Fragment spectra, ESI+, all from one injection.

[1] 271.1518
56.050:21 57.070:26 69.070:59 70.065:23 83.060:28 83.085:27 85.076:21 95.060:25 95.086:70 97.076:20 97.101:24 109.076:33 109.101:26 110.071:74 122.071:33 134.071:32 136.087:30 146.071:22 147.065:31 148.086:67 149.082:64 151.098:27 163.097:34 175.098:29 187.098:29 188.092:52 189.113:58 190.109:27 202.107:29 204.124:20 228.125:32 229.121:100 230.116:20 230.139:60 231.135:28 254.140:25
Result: By mass alone: 163.097 C8H11N4+, 151.098 C7H11N4+, 149.082 C7H9N4+, 148.086 C8H10N3+, 147.065 C6H11O4+, 146.071 C8H8N3+, 136.087 C7H10N3+, 134.071 C7H8N3+, 122.071 C6H8N3+, 110.071 C5H8N3+, 109.101 C8H13+, 109.076 C6H9N2+, 97.101 C7H13+, 97.076 C5H9N2+, 95.086 C7H11+, 95.060 C5H7N2+, 85.076 C4H9N2+, 83.085 C6H11+, 83.060 C4H7N2+, 70.065 C4H8N+, 69.070 C5H9+, 57.070 C4H9+, 56.050 C3H6N+. Eluted at 10.5 min.

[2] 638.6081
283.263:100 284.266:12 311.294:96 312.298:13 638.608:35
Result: Best ion formula, uncertain: C40H80NO4+. Eluted at 10.8 min.
Peak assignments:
m/z 638.608 C40H80NO4+ precursor
m/z 311.294 C20H39O2+
m/z 283.263 C18H35O2+

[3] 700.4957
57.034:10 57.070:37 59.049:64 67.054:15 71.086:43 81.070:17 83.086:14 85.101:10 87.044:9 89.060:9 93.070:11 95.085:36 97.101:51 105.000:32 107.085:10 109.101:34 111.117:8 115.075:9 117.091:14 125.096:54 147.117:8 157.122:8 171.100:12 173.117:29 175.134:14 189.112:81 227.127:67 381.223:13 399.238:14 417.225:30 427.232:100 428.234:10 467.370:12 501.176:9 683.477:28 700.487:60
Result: By mass alone: 173.117 C9H17O3+, 157.122 C9H17O2+, 147.117 C11H15+, 125.096 C8H13O+, 117.091 C6H13O2+, 115.075 C6H11O2+, 111.117 C8H15+, 109.101 C8H13+, 107.085 C8H11+, 97.101 C7H13+, 95.085 C7H11+, 93.070 C7H9+, 89.060 C4H9O2+, 87.044 C4H7O2+, 85.101 C6H13+, 83.086 C6H11+, 81.070 C6H9+, 71.086 C5H11+, 67.054 C5H7+, 59.049 C3H7O+, 57.070 C4H9+, 57.034 C3H5O+. Eluted at 9.7 min.

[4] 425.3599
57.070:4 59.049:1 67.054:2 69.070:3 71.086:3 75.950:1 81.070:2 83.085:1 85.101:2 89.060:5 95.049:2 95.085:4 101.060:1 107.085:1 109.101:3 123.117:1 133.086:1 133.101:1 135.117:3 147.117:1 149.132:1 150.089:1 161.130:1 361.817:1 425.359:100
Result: Likely formula C24H50O4 ([M+Na]+, ion C24H50NaO4+). Eluted at 9.5 min.
Peak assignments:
m/z 425.359 C24H50NaO4+ precursor
m/z 149.132 C11H17+
m/z 147.117 C11H15+
m/z 135.117 C10H15+
m/z 133.101 C10H13+
m/z 123.117 C9H15+
m/z 109.101 C8H13+
m/z 107.085 C8H11+
m/z 101.060 C5H9O2+
m/z 95.085 C7H11+
m/z 95.049 C6H7O+
m/z 85.101 C6H13+
m/z 83.085 C6H11+
m/z 81.070 C6H9+
m/z 71.086 C5H11+
m/z 69.070 C5H9+
m/z 67.054 C5H7+
m/z 59.049 C3H7O+
m/z 57.070 C4H9+

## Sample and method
Source given for the study: built environment
Instrument: Q Exactive
Study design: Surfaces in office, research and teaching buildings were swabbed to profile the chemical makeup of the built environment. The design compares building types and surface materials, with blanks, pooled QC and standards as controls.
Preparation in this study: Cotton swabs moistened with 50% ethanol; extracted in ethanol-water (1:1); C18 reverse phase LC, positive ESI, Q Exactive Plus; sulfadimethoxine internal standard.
Sample metadata: extract: 50% ethanol; method: C18 positive ESI Q Exactive Plus
Dataset: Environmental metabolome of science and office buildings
Keywords: built environment
